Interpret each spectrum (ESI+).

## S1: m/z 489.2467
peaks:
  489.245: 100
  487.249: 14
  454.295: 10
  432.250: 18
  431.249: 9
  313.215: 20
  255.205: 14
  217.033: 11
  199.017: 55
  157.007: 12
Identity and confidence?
[M+Na]+ of C25H38O8; a weak lead is Androsterone glucuronide, CC12CCC3C(CCC4CC(OC5OC(C(=O)O)C(O)C(O)C5O)CCC43C)C1CCC2=O or something close to it. Confidence 0.56. RT 208 s.
Fragment ions: 489.245 = C25H38NaO8+ (precursor) | 313.215 = C21H29O2+ loss of C4H9NaO6 | 217.033 = C8H9O7+
Ranked candidates for C25H38O8 [M+Na]+: 0.56 Androsterone glucuronide, CC12CCC3C(CCC4CC(OC5OC(C(=O)O)C(O)C(O)C5O)CCC43C)C1CCC2=O | 0.44 none of these

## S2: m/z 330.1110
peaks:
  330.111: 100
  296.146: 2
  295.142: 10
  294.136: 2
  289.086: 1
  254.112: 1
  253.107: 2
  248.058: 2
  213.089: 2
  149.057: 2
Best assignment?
Best ion formula, uncertain: C16H17ClN5O+. Confidence 0.63. RT 184 s.
Fragment ions: 330.111 = C16H17ClN5O+ (precursor) | 253.107 = C14H13N4O+ loss of C2H4ClN | 248.058 = C12H11ClN3O+ loss of C4H6N2 | 149.057 = C4H10ClN4+ loss of C12H7NO

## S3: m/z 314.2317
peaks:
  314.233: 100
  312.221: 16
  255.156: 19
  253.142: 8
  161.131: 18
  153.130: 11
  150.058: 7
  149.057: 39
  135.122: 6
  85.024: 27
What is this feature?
Ion formula C17H32NO4+; adduct and structure open. A better scan would help confirm this. RT 195 s.

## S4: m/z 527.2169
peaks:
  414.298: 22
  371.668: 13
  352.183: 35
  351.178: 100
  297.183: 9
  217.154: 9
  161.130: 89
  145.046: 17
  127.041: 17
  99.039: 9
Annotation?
Best ion formula, uncertain: C25H35O12+. A better scan would help confirm this. Confidence 0.75. RT 200 s.
Fragment ions: 351.178 = C19H27O6+ loss of C6H8O6 | 297.183 = C20H25O2+ | 161.130 = C12H17+

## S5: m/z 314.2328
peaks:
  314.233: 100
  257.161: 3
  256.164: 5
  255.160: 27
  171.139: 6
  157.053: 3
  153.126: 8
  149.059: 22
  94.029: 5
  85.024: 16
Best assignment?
Ion formula C17H32NO4+; adduct and structure open. RT 201 s.

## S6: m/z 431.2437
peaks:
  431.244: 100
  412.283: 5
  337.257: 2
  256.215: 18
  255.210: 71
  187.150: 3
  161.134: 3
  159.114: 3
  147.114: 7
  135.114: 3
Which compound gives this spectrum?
Best ion formula, uncertain: C25H35O6+. A better scan would help confirm this. Confidence 0.74. RT 207 s.
Fragment ions: 431.244 = C25H35O6+ (precursor) | 255.210 = C19H27+ loss of C6H8O6 | 147.114 = C11H15+

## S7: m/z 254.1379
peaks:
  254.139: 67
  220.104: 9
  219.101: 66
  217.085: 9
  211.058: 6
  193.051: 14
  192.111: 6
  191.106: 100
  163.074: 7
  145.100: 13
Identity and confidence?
[M+NH4]+ of C13H16O4, probably Ibuprofen carboxy acid, CC(Cc1ccc(C(C)C(=O)O)cc1)C(=O)O. Class: Phenylpropanoic acids. Confidence 0.88. RT 187 s.
Fragment ions: 254.139 = C13H20NO4+ (precursor) | 219.101 = C13H15O3+ loss of H2O + NH3 | 191.106 = C12H15O2+ loss of CH5NO2 | 163.074 = C10H11O2+ loss of C3H9NO2 | 145.100 = C11H13+ loss of C2H7NO4
Ranked candidates for C13H16O4 [M+NH4]+: 0.88 Ibuprofen carboxy acid, CC(Cc1ccc(C(C)C(=O)O)cc1)C(=O)O | 0.12 none of these

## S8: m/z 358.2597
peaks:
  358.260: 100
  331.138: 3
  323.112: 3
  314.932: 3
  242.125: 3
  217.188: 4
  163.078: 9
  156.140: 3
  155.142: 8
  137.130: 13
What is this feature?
Ion formula C19H36NO5+; adduct and structure open. A better scan would help confirm this. RT 204 s.

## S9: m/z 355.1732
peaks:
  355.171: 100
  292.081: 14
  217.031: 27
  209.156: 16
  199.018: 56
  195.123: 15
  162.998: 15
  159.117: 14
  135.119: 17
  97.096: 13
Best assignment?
Ion formula C16H28NaO7+; adduct and structure open. A better scan would help confirm this. RT 199 s.

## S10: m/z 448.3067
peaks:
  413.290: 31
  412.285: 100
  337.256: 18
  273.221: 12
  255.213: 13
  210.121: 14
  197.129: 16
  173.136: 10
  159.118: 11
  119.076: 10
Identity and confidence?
Best ion formula, uncertain: C26H42NO5+. Class: Steroids and steroid derivatives. Confidence 0.89. RT 204 s.
Fragment ions: 412.285 = C26H38NO3+ loss of 2 H2O | 273.221 = C19H29O+ loss of C7H13NO4 | 197.129 = C15H17+
Ranked candidates: 0.30 CC(CCC(=O)NCC(=O)O)C1CCC2C3CC(O)C4CC(O)CCC4(C)C3CC(O)C12C as [M+H-H2O]+ | 0.03 7-oxo-glycolithocholate, CC(CCC(=O)NCC(=O)O)C1CCC2C3C(=O)CC4CC(O)CCC4(C)C3CCC12C as [M+H]+ | 0.67 none of these

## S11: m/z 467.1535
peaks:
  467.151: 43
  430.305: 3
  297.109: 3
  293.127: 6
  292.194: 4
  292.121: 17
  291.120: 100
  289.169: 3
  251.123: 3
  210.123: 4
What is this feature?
Likely formula C20H28O11 ([M+Na]+, ion C20H28NaO11+). A better scan would help confirm this. Confidence 0.80. RT 205 s.
Ranked candidates for C20H28O11 [M+Na]+: 0.13 CC12CCC(C(=O)OC3OC(C(=O)O)C(O)C(O)C3O)C(CCC(=O)O)C1CCC2=O | 0.87 none of these

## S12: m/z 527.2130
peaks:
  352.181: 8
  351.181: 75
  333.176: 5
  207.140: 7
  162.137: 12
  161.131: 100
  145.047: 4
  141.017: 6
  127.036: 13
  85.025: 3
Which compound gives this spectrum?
Precursor loses C6H8O6 to 351.181. Small ions: 161.131 C12H17+. No confident formula. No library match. RT 199 s.

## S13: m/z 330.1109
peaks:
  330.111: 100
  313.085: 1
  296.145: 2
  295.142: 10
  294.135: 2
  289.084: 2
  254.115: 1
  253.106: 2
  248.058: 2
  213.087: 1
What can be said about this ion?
Best ion formula, uncertain: C16H17ClN5O+. Confidence 0.63. RT 182 s.
Fragment ions: 330.111 = C16H17ClN5O+ (precursor) | 313.085 = C16H14ClN4O+ loss of NH3 | 294.135 = C16H16N5O+ loss of HCl | 289.084 = C14H14ClN4O+ loss of C2H3N | 253.106 = C14H13N4O+ loss of C2H4ClN | 248.058 = C12H11ClN3O+ loss of C4H6N2

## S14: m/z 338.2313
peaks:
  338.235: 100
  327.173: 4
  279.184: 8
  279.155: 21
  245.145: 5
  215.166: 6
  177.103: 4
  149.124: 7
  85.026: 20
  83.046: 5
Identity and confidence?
Best ion formula, uncertain: C19H32NO4+. A better scan would help confirm this. RT 199 s.

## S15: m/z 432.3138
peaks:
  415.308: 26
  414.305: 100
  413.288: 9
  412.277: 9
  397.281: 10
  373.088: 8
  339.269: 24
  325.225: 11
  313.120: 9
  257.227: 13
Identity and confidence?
Ion formula C26H42NO4+; adduct and structure open. A better scan would help confirm this. RT 203 s.

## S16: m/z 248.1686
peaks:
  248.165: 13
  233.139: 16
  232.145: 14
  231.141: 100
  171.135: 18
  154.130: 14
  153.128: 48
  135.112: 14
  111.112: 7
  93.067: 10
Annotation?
Best ion formula, uncertain: C12H26NO2S+. This ion alone may not settle the call. Confidence 0.70. RT 195 s.
Fragment ions: 248.165 = C12H26NO2S+ (precursor) | 231.141 = C12H23O2S+ loss of NH3 | 171.135 = C10H19O2+ loss of C2H7NS

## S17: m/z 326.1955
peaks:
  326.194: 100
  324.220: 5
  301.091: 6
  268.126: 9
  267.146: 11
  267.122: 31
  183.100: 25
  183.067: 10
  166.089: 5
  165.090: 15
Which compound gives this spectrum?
Likely formula C17H27NO5 ([M+H]+, ion C17H28NO5+). A better scan would help confirm this. Confidence 0.82. RT 191 s.
Fragment ions: 326.194 = C17H28NO5+ (precursor) | 267.122 = C14H19O5+ loss of C3H9N | 183.100 = C10H15O3+ loss of C7H13NO2 | 165.090 = C10H13O2+ loss of C7H15NO3

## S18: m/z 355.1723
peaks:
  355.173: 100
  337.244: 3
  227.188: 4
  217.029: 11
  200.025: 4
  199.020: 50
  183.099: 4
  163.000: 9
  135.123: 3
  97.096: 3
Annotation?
Best ion formula, uncertain: C16H28NaO7+. Confidence 0.57. RT 197 s.
Fragment ions: 355.173 = C16H28NaO7+ (precursor) | 217.029 = C6H10NaO7+ loss of C10H18 | 199.020 = C6H8NaO6+ loss of C10H20O

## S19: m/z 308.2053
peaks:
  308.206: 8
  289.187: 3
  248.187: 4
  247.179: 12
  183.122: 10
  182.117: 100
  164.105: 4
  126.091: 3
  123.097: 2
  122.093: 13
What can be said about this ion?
Best ion formula, uncertain: C17H27N2O3+. The selected precursor is its M+1 isotope peak. Confidence 0.60. RT 194 s.

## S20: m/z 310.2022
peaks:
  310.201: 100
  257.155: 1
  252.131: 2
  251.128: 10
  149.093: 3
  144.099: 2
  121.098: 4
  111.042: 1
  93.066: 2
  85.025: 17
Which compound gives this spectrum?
Ion formula C17H28NO4+; adduct and structure open. RT 188 s.

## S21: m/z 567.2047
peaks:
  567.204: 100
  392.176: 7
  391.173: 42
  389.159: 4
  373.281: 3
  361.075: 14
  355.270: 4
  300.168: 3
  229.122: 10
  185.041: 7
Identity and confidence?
Best ion formula, uncertain: C25H36NaO13+. Confidence 0.51. RT 191 s.
Fragment ions: 567.204 = C25H36NaO13+ (precursor) | 229.122 = C15H17O2+

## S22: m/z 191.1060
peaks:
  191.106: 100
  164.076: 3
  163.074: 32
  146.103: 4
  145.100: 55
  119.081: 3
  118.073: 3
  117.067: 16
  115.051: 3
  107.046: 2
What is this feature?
Ion formula C12H15O2+; adduct and structure open. A better scan would help confirm this. Confidence 0.95. RT 186 s.
Fragment ions: 191.106 = C12H15O2+ (precursor) | 163.074 = C10H11O2+ loss of C2H4 | 145.100 = C11H13+ loss of CH2O2

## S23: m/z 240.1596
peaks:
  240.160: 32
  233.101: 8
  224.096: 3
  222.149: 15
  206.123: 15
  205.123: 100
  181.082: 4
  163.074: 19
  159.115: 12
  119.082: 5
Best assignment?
Ion formula C13H22NO3+; adduct and structure open. A better scan would help confirm this. RT 184 s.

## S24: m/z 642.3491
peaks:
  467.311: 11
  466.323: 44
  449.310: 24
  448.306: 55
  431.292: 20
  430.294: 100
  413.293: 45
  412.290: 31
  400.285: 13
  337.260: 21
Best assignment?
Best ion formula, uncertain: C32H52NO12+. Confidence 0.53. RT 191 s.
Fragment ions: 467.311 = C30H43O4+ loss of C2H9NO8 | 448.306 = C26H42NO5+ loss of C6H10O7 | 431.292 = C30H39O2+ | 430.294 = C26H40NO4+ | 412.290 = C19H42NO8+
Ranked candidates for C32H51NO12 [M+H]+: 0.32 CC(CCC(=O)NCC(=O)O)C1CCC2C3C(O)CC4CC(OC5OC(C(=O)O)C(O)C(O)C5O)CCC4(C)C3CC(O)C12C | 0.04 CC(CCC(=O)NCC(=O)O)C1CCC2C3CCC4CC(OC5OC(C(=O)O)C(O)C(O)C5O)CC(O)C4(C)C3CC(O)C12C | 0.64 none of these

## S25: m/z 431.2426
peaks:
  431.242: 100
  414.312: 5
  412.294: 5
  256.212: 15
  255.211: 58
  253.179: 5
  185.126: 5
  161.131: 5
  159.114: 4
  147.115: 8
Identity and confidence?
Ion formula C25H35O6+; adduct and structure open. A better scan would help confirm this. RT 208 s.

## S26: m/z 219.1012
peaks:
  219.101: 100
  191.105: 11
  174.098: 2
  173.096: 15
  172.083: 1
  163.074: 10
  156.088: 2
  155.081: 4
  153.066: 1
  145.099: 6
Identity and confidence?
Ion formula C13H15O3+; adduct and structure open. Class: Phenylpropanoic acids. Confidence 1.00. RT 187 s.
Fragment ions: 219.101 = C13H15O3+ (precursor) | 191.105 = C12H15O2+ loss of CO | 173.096 = C12H13O+ loss of CH2O2 | 163.074 = C10H11O2+ loss of C3H4O | 145.099 = C11H13+ loss of C2H2O3
Ranked candidates for C13H16O4 [M+H-H2O]+: 0.30 Ibuprofen carboxy acid, CC(Cc1ccc(C(C)C(=O)O)cc1)C(=O)O | 0.70 none of these

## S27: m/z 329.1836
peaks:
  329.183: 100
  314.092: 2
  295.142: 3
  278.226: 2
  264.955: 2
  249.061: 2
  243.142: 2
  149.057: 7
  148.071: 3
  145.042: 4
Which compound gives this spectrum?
Best ion formula, uncertain: C17H26N2NaO3+. This ion alone may not settle the call. RT 194 s.

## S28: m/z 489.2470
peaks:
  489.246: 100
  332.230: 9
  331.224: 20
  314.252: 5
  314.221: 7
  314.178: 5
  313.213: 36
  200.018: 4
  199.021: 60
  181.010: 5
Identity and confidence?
[M+Na]+ of C25H38O8; probably Androsterone glucuronide, CC12CCC3C(CCC4CC(OC5OC(C(=O)O)C(O)C(O)C5O)CCC43C)C1CCC2=O or a near isomer. Class: Steroids and steroid derivatives. Confidence 0.81. RT 206 s.
Ranked candidates for C25H38O8 [M+Na]+: 0.81 Androsterone glucuronide, CC12CCC3C(CCC4CC(OC5OC(C(=O)O)C(O)C(O)C5O)CCC43C)C1CCC2=O | 0.05 5alpha-dihydrotestosterone 17-O-(beta-glucuronate), CC12CCC(=O)CC1CCC1C2CCC2(C)C(OC3OC(C(=O)O)C(O)C(O)C3O)CCC12 | 0.14 none of these

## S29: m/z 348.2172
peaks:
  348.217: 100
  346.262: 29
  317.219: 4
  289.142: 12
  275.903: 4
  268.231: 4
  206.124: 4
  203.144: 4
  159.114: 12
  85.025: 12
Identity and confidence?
Best ion formula, uncertain: C20H30NO4+. RT 196 s.

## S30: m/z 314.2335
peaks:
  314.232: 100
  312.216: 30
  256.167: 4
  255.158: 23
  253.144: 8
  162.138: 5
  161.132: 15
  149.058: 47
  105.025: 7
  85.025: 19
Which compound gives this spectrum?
Ion formula C17H32NO4+; adduct and structure open. Class: Fatty Acyls. A better scan would help confirm this. Confidence 0.98. RT 196 s.
Fragment ions: 314.232 = C17H32NO4+ (precursor) | 255.158 = C14H23O4+ loss of C3H9N | 161.132 = C12H17+ loss of C5H15NO4 | 149.058 = C9H9O2+ loss of C8H23NO2

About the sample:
Source: Homo sapiens
Instrument: maXis
This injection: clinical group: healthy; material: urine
Study: DrugMetabolism
Keywords: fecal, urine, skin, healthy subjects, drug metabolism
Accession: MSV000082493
